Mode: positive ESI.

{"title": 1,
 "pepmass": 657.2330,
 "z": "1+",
 "ms2": [[639.5583,11],[638.8236,4],[599.4658,3],[571.9312,5],[454.1539,24,"C17H28NO13+"],[366.1632,7],[292.0567,100,"C14H12O7+•"],[274.0246,73],[203.9896,21,"C6H4O8+•"],[186.0541,3]]}
Assignment: Ion C25H41N2O18+, likely [M+H-H2O]+ of C25H42N2O19; structure open. Class: Organooxygen compounds. This scan alone may not settle the call. Estimated probability 0.86. It comes off at 2316 s.
Possible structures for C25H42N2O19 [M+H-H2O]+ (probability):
Adgggg, CC(=O)NC1C(O)CC(OC2C(O)C(CO)OC(OC3C(O)C(CO)OC(O)C3NC(C)=O)C2O)(C(=O)O)OC1C(O)C(O)CO, p=0.24
CC(=O)NC1C(O)CC(OC2C(O)C(CO)OC(OC3C(O)C(O)OC(CO)C3O)C2NC(C)=O)(C(=O)O)OC1C(O)C(O)CO, p=0.05
CC(=O)NC1C(O)CC(OC2C(O)C(CO)OC(OC3C(CO)OC(O)C(O)C3O)C2NC(C)=O)(C(=O)O)OC1C(O)C(O)CO, p=0.05
3-Sialyl-N-acetyllactosamine, CC(=O)NC1OC(CO)C(OC2OC(CO)C(O)C(OC3(C(=O)O)CC(O)C(NC(C)=O)C(C(O)C(O)CO)O3)C2O)C(O)C1O, p=0.04
beta-Galp-(1->3)-[beta-Neup5Ac-(2->6)]-GalpNAc, CC(=O)NC1C(O)CC(OCC2OC(O)C(NC(C)=O)C(OC3OC(CO)C(O)C(O)C3O)C2O)(C(=O)O)OC1C(O)C(O)CO, p=0.04
something else, p=0.58

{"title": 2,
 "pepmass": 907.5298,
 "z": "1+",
 "ms2": [[889.4299,7],[822.2418,6],[820.6318,10],[819.6505,6],[766.7181,4],[722.5499,16],[720.6974,4],[665.5363,13,"C40H73O7+"],[648.3895,5],[647.4418,100,"C38H64O6P+"]]}
Assignment: Tentative composition C49H80O13P+. This scan alone may not settle the call. Estimated probability 0.72. It comes off at 2317 s.

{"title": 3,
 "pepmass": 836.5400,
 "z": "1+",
 "ms2": [[818.3865,2],[783.5477,2],[777.5081,2],[749.5038,4],[748.4167,2],[738.6615,12],[651.5562,100,"C40H75O6+"],[509.2649,5,"C27H42O7P+"],[486.2219,2],[367.2407,2]]}
Assignment: Tentative composition C46H79NO10P+. This scan alone may not settle the call. Estimated probability 0.77. It comes off at 2325 s.

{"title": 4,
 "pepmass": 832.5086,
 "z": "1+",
 "ms2": [[814.5857,8],[769.5978,2],[745.5487,18],[734.5266,11,"C43H75O7P+•"],[709.4348,4],[649.6095,2],[648.4785,4],[647.5115,100],[406.3612,2],[355.1355,3]]}
Assignment: Ion C46H75NO10P+, likely [M+H]+ of C46H74NO10P; structure open. Estimated probability 0.71. It comes off at 2331 s.

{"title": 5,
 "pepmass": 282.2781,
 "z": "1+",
 "ms2": [[282.2786,100,"C18H36NO+ (precursor)"],[265.2521,33,"C18H33O+"],[247.2415,39,"C18H31+"],[149.1322,12,"C11H17+"],[135.1166,13,"C10H15+"],[128.1068,10,"C7H14NO+"],[114.0912,12,"C6H12NO+"],[111.1167,11,"C8H15+"],[97.1011,17,"C7H13+"],[95.0855,11,"C7H11+"]]}
Assignment: Tentatively the lipid FA 18:1 amide (C18H35NO, [M+H]+). Estimated probability 0.50. It comes off at 2332 s.

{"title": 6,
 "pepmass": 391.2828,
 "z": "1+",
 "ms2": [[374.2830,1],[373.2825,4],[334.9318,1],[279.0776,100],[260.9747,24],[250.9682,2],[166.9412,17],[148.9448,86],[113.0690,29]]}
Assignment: Tentative composition C24H39O4+. This scan alone may not settle the call. Some main peaks are unassigned, so the spectrum may be mixed. It comes off at 2333 s.

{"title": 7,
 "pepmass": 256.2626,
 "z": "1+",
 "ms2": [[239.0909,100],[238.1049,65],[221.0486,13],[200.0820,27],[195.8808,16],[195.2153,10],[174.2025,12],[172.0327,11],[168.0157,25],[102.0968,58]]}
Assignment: Tentative composition C16H34NO+. This scan alone may not settle the call. Some main peaks are unassigned, so the spectrum may be mixed. It comes off at 2334 s.

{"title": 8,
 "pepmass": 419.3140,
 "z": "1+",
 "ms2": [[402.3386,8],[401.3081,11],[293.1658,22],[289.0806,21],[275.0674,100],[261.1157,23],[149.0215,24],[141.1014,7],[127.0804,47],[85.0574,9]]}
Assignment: The ion is C26H43O4+. This scan alone may not settle the call. Some main peaks are unassigned, so the spectrum may be mixed. It comes off at 2336 s.

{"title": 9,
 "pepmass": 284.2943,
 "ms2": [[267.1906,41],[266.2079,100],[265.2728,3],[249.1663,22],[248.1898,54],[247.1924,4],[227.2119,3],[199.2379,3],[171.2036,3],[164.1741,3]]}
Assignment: Tentative composition C18H38NO+. Some main peaks are unassigned, so the spectrum may be mixed. It comes off at 2349 s.

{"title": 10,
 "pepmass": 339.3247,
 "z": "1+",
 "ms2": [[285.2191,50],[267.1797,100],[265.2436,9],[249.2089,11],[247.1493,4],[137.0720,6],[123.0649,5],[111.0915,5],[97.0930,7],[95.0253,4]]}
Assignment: The ion is C22H43O2+. This scan alone may not settle the call. Some main peaks are unassigned, so the spectrum may be mixed. It comes off at 2357 s.

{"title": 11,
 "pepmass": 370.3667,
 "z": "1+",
 "ms2": [[370.3670,70,"C23H48NO2+ (precursor)"],[339.3252,100,"C22H43O2+"],[328.0812,3],[195.0359,2],[106.0863,2],[95.0854,1]]}
Assignment: Tentative composition C23H48NO2+. Estimated probability 0.79. It comes off at 2361 s.

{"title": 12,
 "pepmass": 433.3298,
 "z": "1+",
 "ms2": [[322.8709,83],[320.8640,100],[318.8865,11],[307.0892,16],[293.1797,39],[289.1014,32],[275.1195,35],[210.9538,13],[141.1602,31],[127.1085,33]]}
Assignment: Tentative composition C27H45O4+. Some main peaks are unassigned, so the spectrum may be mixed. It comes off at 2364 s.

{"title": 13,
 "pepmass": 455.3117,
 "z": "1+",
 "ms2": [[455.3121,100,"C27H44NaO4+ (precursor)"],[438.2887,1],[419.2679,1],[372.2454,1],[329.1715,13,"C18H26NaO4+"],[315.1565,21,"C17H24NaO4+"],[229.2062,2],[228.2038,1],[189.0152,3,"C8H6NaO4+"],[171.0046,4]]}
Assignment: Ion C27H44NaO4+, likely [M+Na]+ of C27H44O4; structure open. Class: Benzene and substituted derivatives. Estimated probability 0.80. It comes off at 2368 s.
Possible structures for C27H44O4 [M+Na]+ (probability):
2-O-decyl 1-O-nonyl benzene-1,2-dicarboxylate, CCCCCCCCCCOC(=O)c1ccccc1C(=O)OCCCCCCCCC, p=0.45
CC(C)CCCCCCCOC(=O)c1ccccc1C(=O)OCCCCCCC(C)C, p=0.08
2-O-(8-methylnonyl) 1-O-nonyl benzene-1,2-dicarboxylate, CCCCCCCCCOC(=O)c1ccccc1C(=O)OCCCCCCCC(C)C, p=0.05
1-O-decyl 2-O-(7-methyloctyl) benzene-1,2-dicarboxylate, CCCCCCCCCCOC(=O)c1ccccc1C(=O)OCCCCCCC(C)C, p=0.03
something else, p=0.39

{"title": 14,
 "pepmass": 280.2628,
 "ms2": [[280.2632,100,"C18H34NO+ (precursor)"],[263.2369,89,"C18H31O+"],[245.2262,67,"C18H29+"],[165.1636,10,"C12H21+"],[149.1325,11,"C11H17+"],[135.1168,9,"C10H15+"],[128.1069,9,"C7H14NO+"],[123.1167,12,"C9H15+"],[109.1012,16,"C8H13+"],[95.0856,15,"C7H11+"]]}
Assignment: Probably FA 18:2 amide, C18H33NO, as [M+H]+. Estimated probability 0.73. It comes off at 2372 s.

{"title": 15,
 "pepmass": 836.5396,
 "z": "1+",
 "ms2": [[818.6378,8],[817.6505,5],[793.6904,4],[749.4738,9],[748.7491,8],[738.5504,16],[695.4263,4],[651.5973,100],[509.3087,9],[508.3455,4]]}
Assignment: Tentative composition C46H79NO10P+. This scan alone may not settle the call. It comes off at 2390 s.

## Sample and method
Organism or sample type: Mus musculus
MS platform: LTQ Orbitrap Velos
Study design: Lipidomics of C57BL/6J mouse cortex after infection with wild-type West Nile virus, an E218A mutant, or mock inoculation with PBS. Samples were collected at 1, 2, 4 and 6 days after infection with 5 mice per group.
Time: 6 days
Extract: MPLEx chloroform/methanol, lipid phase
Treatment: wild-type West Nile virus
Method: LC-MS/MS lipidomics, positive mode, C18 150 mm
Material: brain cortex
Strain: C57BL/6J
Study: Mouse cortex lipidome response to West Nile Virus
